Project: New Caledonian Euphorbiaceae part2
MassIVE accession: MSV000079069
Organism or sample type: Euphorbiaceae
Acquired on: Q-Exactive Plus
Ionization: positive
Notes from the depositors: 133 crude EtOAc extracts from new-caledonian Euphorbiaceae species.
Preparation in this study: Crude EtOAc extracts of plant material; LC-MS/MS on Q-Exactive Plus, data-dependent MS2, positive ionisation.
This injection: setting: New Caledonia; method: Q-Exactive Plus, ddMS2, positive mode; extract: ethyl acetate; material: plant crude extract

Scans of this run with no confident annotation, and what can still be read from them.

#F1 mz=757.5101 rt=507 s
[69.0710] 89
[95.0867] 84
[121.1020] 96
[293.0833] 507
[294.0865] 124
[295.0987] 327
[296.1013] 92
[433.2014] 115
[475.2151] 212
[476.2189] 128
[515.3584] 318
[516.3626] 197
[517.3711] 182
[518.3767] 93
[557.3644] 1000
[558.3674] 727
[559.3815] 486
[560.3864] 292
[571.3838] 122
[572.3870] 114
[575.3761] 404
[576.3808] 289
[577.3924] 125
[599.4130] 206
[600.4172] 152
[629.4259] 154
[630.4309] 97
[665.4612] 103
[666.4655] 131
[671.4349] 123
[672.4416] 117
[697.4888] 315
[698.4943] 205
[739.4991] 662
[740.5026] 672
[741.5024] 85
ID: Small ions: 95.0867 C7H11+, 69.0710 C5H9+.

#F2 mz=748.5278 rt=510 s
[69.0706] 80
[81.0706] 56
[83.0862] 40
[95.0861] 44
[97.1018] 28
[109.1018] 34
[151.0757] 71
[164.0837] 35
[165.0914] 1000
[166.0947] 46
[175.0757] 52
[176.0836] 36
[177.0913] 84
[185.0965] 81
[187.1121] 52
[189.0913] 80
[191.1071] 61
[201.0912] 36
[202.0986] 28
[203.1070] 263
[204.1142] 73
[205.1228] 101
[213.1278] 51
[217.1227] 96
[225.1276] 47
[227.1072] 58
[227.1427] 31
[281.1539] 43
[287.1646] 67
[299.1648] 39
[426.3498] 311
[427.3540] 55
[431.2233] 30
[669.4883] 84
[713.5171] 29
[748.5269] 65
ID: Small ions: 81.0706 C6H9+, 69.0706 C5H9+.

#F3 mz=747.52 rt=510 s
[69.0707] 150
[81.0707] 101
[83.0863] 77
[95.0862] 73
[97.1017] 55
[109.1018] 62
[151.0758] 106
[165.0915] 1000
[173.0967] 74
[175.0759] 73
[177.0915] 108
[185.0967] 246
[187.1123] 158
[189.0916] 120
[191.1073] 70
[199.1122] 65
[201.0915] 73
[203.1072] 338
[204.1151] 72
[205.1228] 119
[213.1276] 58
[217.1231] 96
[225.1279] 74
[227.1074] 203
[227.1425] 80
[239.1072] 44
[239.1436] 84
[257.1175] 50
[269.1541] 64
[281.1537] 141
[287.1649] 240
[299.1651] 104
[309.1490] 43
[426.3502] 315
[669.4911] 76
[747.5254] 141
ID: Small ions: 109.1018 C8H13+, 97.1017 C7H13+, 95.0862 C7H11+, 83.0863 C6H11+, 81.0707 C6H9+, 69.0707 C5H9+.

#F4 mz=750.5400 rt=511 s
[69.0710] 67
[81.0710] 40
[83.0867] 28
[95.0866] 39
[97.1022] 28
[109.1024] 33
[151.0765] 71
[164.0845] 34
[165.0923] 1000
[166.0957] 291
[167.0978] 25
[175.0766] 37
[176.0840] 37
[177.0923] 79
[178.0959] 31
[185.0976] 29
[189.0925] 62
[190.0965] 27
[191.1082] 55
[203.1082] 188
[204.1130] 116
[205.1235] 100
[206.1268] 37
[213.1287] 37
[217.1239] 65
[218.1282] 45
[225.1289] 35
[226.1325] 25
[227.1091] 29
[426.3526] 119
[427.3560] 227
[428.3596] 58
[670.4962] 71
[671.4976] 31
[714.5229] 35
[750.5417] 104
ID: Small ions: 165.0923 C10H13O2+, 151.0765 C9H11O2+, 69.0710 C5H9+.

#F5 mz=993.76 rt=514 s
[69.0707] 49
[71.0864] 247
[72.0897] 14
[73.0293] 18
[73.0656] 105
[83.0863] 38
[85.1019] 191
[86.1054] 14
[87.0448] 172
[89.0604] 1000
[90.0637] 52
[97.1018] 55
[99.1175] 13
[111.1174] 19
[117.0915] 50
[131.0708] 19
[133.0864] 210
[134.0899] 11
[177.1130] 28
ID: Small ions: 97.1018 C7H13+, 89.0604 C4H9O2+, 87.0448 C4H7O2+, 85.1019 C6H13+, 73.0656 C4H9O+, 71.0864 C5H11+.

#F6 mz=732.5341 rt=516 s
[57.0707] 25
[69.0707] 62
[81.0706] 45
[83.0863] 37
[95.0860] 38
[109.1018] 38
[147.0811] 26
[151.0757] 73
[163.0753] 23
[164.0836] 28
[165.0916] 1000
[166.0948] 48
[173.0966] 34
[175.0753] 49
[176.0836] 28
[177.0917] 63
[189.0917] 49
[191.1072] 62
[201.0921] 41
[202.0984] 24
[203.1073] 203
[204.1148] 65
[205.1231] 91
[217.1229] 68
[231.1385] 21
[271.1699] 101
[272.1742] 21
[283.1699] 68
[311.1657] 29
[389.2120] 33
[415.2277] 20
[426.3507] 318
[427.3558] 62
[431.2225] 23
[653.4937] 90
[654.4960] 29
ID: Small ions: 69.0707 C5H9+.

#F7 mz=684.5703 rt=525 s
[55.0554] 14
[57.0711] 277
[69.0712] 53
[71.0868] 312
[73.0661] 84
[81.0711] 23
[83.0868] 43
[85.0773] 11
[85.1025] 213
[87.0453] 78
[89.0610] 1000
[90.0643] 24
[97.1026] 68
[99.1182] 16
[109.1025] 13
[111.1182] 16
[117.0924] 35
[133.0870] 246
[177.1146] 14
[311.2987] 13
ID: Small ions: 133.0870 C6H13O3+, 89.0610 C4H9O2+, 87.0453 C4H7O2+, 85.1025 C6H13+.

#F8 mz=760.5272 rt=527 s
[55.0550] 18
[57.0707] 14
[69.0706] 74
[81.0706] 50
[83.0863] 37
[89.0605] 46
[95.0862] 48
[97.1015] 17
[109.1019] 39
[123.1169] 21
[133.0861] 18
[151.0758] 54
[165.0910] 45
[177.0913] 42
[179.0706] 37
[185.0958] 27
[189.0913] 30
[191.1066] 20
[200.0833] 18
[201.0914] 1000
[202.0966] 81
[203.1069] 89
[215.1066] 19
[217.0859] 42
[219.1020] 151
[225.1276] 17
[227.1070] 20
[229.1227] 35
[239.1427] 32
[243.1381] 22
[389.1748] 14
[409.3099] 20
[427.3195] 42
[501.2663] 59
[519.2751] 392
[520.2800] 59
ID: Small ions: 81.0706 C6H9+, 69.0706 C5H9+.

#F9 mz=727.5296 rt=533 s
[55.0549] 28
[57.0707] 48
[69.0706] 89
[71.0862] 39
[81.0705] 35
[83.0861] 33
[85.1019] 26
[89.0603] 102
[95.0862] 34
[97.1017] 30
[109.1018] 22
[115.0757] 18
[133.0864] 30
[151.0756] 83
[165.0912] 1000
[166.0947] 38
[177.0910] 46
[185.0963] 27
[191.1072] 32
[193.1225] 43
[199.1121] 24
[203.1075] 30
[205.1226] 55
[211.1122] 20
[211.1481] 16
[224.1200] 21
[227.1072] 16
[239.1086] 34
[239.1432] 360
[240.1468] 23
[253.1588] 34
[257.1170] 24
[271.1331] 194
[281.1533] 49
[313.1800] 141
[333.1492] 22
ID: Small ions: 89.0603 C4H9O2+, 69.0706 C5H9+.

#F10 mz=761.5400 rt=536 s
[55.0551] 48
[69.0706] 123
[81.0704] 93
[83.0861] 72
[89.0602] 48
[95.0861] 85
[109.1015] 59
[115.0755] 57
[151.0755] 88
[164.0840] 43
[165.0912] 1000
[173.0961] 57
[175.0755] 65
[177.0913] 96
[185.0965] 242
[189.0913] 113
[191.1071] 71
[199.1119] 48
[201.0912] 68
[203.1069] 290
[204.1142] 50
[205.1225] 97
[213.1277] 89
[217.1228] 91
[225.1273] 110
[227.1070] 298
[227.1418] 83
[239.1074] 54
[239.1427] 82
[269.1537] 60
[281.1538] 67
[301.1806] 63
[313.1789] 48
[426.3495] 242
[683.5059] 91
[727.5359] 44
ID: Small ions: 109.1015 C8H13+, 95.0861 C7H11+, 83.0861 C6H11+, 81.0704 C6H9+, 69.0706 C5H9+.

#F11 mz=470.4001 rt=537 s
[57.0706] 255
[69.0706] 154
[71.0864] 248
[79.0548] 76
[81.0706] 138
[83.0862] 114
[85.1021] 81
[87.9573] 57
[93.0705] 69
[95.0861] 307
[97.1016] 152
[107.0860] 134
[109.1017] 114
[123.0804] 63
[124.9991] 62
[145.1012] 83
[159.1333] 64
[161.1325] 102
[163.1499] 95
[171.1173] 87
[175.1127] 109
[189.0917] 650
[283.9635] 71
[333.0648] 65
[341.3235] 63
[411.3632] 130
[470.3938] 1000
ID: Small ions: 171.1173 C13H15+, 161.1325 C12H17+, 145.1012 C11H13+, 109.1017 C8H13+, 107.0860 C8H11+, 97.1016 C7H13+, 95.0861 C7H11+, 93.0705 C7H9+, 85.1021 C6H13+, 83.0862 C6H11+, 81.0706 C6H9+, 79.0548 C6H7+, 71.0864 C5H11+, 69.0706 C5H9+, 57.0706 C4H9+.

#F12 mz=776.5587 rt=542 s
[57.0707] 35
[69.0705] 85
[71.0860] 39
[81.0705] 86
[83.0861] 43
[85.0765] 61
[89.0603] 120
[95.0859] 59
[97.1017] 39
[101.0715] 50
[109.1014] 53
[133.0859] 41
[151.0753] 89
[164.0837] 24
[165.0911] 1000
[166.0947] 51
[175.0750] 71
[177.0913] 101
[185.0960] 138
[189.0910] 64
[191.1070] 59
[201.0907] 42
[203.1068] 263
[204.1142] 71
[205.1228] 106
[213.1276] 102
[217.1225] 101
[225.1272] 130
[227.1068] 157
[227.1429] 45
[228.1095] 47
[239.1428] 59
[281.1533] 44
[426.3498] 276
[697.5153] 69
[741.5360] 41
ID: Small ions: 109.1014 C8H13+, 101.0715 C4H9N2O+, 95.0859 C7H11+, 89.0603 C4H9O2+, 85.0765 C4H9N2+, 81.0705 C6H9+, 69.0705 C5H9+.

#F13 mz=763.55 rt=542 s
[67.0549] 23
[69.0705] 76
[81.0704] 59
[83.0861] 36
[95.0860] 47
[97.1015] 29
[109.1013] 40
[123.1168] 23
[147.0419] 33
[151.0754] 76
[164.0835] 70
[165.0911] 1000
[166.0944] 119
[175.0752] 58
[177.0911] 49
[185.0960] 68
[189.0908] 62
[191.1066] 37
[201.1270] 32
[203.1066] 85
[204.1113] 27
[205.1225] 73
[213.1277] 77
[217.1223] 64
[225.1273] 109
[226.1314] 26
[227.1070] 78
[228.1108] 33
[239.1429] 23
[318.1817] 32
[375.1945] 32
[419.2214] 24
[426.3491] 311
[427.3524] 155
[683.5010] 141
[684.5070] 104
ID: Small ions: 81.0704 C6H9+, 69.0705 C5H9+.

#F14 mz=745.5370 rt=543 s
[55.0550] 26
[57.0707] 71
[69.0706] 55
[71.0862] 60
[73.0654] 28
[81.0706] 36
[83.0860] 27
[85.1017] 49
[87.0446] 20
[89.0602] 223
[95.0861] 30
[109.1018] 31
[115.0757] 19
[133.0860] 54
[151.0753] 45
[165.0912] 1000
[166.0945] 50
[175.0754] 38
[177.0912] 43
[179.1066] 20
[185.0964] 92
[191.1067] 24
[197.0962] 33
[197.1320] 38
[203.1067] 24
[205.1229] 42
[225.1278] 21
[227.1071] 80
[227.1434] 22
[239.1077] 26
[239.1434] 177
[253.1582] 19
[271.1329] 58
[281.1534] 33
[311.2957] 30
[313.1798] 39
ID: Small ions: 89.0602 C4H9O2+, 71.0862 C5H11+, 69.0706 C5H9+, 57.0707 C4H9+.

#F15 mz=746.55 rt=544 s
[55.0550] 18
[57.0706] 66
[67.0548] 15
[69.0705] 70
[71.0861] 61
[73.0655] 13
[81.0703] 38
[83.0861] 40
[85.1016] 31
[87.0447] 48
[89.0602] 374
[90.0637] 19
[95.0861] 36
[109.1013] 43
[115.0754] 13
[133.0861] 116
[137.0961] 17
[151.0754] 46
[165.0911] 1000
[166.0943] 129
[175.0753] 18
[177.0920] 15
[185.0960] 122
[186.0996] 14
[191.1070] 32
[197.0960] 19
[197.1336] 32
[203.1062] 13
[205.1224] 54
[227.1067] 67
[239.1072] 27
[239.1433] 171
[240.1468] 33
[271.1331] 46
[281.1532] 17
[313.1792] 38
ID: Small ions: 89.0602 C4H9O2+, 71.0861 C5H11+, 69.0705 C5H9+, 57.0706 C4H9+.
